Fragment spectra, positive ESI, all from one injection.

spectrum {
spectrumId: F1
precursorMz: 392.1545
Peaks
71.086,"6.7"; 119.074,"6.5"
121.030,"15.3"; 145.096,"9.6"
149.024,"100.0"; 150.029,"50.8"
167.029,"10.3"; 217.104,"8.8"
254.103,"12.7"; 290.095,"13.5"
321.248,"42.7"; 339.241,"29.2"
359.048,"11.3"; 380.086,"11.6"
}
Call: Fragments with one fitting formula: 145.096 C6H13N2O2+, 71.086 C5H11+. No confident formula. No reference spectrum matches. It comes off at 18.7 min.

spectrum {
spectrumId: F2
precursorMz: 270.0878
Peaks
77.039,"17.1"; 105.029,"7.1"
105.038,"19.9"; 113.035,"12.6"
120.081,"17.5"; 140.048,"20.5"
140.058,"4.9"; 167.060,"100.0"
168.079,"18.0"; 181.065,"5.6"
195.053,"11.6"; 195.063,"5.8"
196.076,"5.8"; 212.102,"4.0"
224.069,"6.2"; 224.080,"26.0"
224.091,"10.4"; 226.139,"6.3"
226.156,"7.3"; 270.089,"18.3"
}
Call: Ranked ion formulas (unconfirmed): C14H12N3O3+ 0.63. If right, neutral C14H11N3O3, [M+H]+. Under C14H12N3O3+: main product ions: 224.080 C13H10N3O+, 196.076 C13H10NO+, 181.065 C13H9O+, 167.060 C11H7N2+, 113.035 C4H5N2O2+, 105.029 C2H5N2O3+, 77.039 C6H5+. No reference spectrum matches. It comes off at 18.8 min.

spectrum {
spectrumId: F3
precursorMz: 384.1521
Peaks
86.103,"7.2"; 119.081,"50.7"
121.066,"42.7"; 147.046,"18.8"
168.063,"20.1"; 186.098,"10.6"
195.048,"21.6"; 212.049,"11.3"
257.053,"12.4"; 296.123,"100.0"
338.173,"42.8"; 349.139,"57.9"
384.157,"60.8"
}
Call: Fragments with one fitting formula: 121.066 C8H9O+. Ranked ion formulas (unconfirmed): C18H21F3N3O3+ 0.20. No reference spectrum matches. It comes off at 18.8 min.

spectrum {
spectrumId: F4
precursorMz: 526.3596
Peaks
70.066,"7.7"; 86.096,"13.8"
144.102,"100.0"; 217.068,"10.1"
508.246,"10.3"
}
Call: Fragments with one fitting formula: 86.096 C5H12N+, 70.066 C4H8N+. No confident formula. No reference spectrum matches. It comes off at 18.8 min.

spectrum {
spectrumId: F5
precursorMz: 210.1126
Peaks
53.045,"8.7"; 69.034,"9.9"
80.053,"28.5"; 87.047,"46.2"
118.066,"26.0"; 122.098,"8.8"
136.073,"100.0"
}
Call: Fragments with one fitting formula: 118.066 C8H8N+, 69.034 C4H5O+. No confident formula. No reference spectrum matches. It comes off at 18.7 min.

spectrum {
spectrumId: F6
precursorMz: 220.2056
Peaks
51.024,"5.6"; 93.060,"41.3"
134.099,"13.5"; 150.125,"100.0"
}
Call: Best ion formula, uncertain: C15H26N+. Much of the strong signal is not assigned to this ion. It comes off at 18.8 min.

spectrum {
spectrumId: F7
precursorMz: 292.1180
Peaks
65.040,"14.9" "C5H5+"; 79.055,"5.5" "C6H7+"
81.073,"16.6"; 88.036,"11.6"
121.029,"13.5" "C7H5O2+ (loss of C8H13NO3)"; 135.044,"32.2" "C8H7O2+ (loss of C7H11NO3)"
179.137,"24.7"; 218.118,"100.0" "C13H16NO2+ (loss of C2H2O3)"
229.117,"37.3"; 232.212,"37.5"
246.112,"29.0" "C14H16NO3+ (loss of CH2O2)"
}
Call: Ion C15H18NO5+, likely [M+H]+ of C15H17NO5; structure open. It comes off at 18.7 min.

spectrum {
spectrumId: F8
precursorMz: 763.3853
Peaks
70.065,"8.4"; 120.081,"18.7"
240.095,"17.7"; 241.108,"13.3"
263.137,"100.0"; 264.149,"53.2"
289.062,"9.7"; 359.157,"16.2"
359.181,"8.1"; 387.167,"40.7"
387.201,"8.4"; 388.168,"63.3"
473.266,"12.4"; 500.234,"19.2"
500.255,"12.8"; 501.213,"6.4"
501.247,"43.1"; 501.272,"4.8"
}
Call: Ion C39H52N7O9+, likely [M+H]+ of C39H51N7O9; structure open. Class: Polypeptides. The selected precursor is its M+1 isotope peak. It comes off at 18.7 min.

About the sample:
Source given for the study: vinegar
Instrument: Agilent 5977B,  TripleTOF5600
Material: commercial vinegar
Dataset: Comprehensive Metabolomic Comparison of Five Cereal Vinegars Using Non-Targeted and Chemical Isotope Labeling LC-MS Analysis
Tags: GC-MS, LC-MS
